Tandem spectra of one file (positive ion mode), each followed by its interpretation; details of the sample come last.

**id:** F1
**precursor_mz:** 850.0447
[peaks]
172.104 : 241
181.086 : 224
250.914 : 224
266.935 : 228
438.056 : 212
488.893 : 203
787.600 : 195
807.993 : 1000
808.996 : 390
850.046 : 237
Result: Losses from the precursor: C3H6 to 807.993. No confident formula. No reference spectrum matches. Eluted at 62 s.

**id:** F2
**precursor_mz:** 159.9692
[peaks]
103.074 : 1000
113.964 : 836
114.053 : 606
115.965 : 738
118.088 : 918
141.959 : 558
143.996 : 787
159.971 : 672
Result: Losses from the precursor: H2O to 141.959, CH2O2 to 113.964. Tentative composition C4H2NO4S+. A better scan would help confirm this. Much of the strong signal is not assigned to this ion. Eluted at 65 s.

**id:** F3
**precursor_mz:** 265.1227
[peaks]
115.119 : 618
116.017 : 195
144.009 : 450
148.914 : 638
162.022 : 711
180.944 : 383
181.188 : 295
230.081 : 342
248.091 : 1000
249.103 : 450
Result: Tentative composition C10H21N2O4S+. A better scan would help confirm this. Much of the strong signal is not assigned to this ion. Eluted at 66 s.

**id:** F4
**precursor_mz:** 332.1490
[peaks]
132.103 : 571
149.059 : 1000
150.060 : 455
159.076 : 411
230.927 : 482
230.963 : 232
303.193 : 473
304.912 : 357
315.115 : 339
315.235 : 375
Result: Tentative composition C18H22NO5+. A better scan would help confirm this. Much of the strong signal is not assigned to this ion. Eluted at 67 s.

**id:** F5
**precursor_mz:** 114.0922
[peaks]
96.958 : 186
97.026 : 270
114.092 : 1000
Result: The ion is C6H12NO+. A better scan would help confirm this. Eluted at 70 s.

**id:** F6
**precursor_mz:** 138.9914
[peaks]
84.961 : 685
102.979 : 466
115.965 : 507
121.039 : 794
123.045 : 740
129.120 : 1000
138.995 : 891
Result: Reads as inorganic or metal-containing ion. A better scan would help confirm this. Eluted at 73 s.

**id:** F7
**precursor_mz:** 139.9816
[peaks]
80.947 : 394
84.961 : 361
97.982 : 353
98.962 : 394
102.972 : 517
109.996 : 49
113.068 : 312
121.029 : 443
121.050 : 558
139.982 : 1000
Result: Reads as inorganic or metal-containing ion. A better scan would help confirm this. Eluted at 76 s.

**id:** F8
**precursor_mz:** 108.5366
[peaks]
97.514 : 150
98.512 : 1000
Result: Reads as inorganic or metal-containing ion. A better scan would help confirm this. Eluted at 77 s.

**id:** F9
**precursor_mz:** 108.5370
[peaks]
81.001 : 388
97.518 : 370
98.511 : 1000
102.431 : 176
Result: Reads as inorganic or metal-containing ion. A better scan would help confirm this. Eluted at 79 s.

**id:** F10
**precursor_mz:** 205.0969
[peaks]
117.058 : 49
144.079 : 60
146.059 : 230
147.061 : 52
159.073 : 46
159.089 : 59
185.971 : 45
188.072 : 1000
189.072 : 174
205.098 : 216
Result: Likely Tryptophan, NC(Cc1c[nH]c2ccccc12)C(=O)O (C11H12N2O2, [M+H]+). Class: Indoles and derivatives. A better scan would help confirm this. Eluted at 87 s.
Ranked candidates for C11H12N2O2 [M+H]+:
0.87 Tryptophan, NC(Cc1c[nH]c2ccccc12)C(=O)O
0.13 something else

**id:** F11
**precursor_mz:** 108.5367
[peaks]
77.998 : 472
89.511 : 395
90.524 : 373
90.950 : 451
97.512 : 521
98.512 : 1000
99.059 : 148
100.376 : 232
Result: Reads as inorganic or metal-containing ion. A better scan would help confirm this. Eluted at 89 s.

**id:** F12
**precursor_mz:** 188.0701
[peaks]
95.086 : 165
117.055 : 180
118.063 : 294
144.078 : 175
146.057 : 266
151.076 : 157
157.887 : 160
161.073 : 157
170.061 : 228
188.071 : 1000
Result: The ion is C11H10NO2+. Much of the strong signal is not assigned to this ion. Eluted at 89 s.

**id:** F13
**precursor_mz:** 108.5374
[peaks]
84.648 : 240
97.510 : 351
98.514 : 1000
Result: Reads as inorganic or metal-containing ion. A better scan would help confirm this. Eluted at 92 s.

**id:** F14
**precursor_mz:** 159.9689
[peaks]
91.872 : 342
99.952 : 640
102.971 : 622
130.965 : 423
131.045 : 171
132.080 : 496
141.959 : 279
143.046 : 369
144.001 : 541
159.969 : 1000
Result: Losses from the precursor: H2O to 141.959. Tentative composition C4H2NO4S+. A better scan would help confirm this. Much of the strong signal is not assigned to this ion. Eluted at 93 s.

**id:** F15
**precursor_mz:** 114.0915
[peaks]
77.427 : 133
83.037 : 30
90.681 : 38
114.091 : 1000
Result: The ion is C6H12NO+. A better scan would help confirm this. Eluted at 99 s.

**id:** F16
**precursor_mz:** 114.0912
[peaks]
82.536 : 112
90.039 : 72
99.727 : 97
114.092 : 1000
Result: Tentative composition C6H12NO+. A better scan would help confirm this. Eluted at 101 s.

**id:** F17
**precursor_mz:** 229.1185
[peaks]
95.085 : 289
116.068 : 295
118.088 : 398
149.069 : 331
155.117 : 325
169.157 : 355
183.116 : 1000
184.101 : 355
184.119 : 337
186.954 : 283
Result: Losses from the precursor: C2H2O3 to 155.117. The ion is C10H17N2O4+. A better scan would help confirm this. Much of the strong signal is not assigned to this ion. Eluted at 101 s.

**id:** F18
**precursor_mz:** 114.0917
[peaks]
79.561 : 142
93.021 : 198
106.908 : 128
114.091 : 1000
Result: Tentative composition C6H12NO+. A better scan would help confirm this. Eluted at 103 s.

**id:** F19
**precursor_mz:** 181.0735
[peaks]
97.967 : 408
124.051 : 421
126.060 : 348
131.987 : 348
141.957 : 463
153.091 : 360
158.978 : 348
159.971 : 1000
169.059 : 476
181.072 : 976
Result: Reads as inorganic or metal-containing ion. A better scan would help confirm this. Eluted at 109 s.

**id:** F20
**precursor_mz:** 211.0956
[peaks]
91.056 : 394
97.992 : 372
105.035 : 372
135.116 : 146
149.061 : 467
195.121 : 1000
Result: Tentative composition C11H15O4+. A better scan would help confirm this. Much of the strong signal is not assigned to this ion. Eluted at 112 s.

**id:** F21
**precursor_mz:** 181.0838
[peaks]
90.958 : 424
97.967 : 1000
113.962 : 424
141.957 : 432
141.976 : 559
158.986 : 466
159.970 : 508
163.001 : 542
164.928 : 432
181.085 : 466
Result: Tentative composition C8H14NaO3+. This ion alone may not settle the call. Much of the strong signal is not assigned to this ion. Eluted at 114 s.

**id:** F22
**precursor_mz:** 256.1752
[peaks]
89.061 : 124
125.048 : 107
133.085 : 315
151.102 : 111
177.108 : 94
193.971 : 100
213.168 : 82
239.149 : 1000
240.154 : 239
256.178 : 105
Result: Losses from the precursor: NH3 to 239.149. Likely pentaethylene glycol, OCCOCCOCCOCCOCCO (C10H22O6, [M+NH4]+). A better scan would help confirm this. Eluted at 116 s.
Ranked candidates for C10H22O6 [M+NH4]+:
0.82 pentaethylene glycol, OCCOCCOCCOCCOCCO
0.18 something else

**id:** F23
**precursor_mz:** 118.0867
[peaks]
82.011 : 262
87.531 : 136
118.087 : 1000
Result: Tentative composition C5H12NO2+. A better scan would help confirm this. Eluted at 119 s.

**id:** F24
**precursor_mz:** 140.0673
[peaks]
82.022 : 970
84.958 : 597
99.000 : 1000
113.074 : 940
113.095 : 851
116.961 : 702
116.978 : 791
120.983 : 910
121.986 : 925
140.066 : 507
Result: Tentative composition C5H11NNaO2+. This ion alone may not settle the call. Eluted at 122 s.

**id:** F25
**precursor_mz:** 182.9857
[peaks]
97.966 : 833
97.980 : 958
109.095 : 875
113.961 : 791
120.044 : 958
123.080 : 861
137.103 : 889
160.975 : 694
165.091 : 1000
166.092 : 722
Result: Reads as inorganic or metal-containing ion. A better scan would help confirm this. Eluted at 125 s.

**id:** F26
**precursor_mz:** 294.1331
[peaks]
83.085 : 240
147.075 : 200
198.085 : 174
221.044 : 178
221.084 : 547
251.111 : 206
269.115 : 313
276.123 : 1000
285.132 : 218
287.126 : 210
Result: Losses from the precursor: H2O to 276.123. Fragment formulas: 276.123 C15H18NO4+, 83.085 C6H11+. Tentative composition C15H20NO5+. Much of the strong signal is not assigned to this ion. Eluted at 128 s.

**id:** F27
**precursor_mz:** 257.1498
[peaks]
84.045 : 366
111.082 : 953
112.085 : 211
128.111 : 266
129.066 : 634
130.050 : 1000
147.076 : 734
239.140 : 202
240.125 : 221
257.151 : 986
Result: Losses from the precursor: H2O to 239.140. Ion C12H21N2O4+, likely [M+H]+ of C12H20N2O4; structure open. Class: Carboxylic acids and derivatives. A better scan would help confirm this. Eluted at 129 s.

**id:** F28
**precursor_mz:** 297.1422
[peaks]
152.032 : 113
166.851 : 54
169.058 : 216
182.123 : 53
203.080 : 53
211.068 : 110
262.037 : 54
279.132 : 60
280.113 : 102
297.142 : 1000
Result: Losses from the precursor: H2O to 279.132. Fragments: 280.113 C12H19NNaO5+, 279.132 C12H20N2NaO4+, 211.068 C7H12N2NaO4+, 169.058 C5H10N2NaO3+, 152.032 C5H7NNaO3+. Ion C12H22N2NaO5+, likely [M+Na]+ of C12H22N2O5; structure open. Class: Carboxylic acids and derivatives. Eluted at 129 s.

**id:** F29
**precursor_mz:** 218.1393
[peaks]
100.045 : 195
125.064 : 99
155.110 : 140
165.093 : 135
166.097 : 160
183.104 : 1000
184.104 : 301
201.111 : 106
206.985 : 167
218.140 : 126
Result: The ion is C10H20NO4+. A better scan would help confirm this. Eluted at 130 s.

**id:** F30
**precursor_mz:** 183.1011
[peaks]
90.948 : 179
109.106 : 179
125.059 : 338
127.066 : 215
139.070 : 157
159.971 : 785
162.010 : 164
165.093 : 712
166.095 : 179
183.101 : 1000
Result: Ion C10H15O3+, likely [M+H]+ of C10H14O3; structure open. Much of the strong signal is not assigned to this ion. Eluted at 130 s.

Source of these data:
Sample origin: Homo sapiens
MS platform: maXis
Time: week 1.5
Treatment: no beauty products
Clinical group: healthy
Material: skin swab, Armpit
Method: C18 positive ESI, maXis Q-TOF
Project: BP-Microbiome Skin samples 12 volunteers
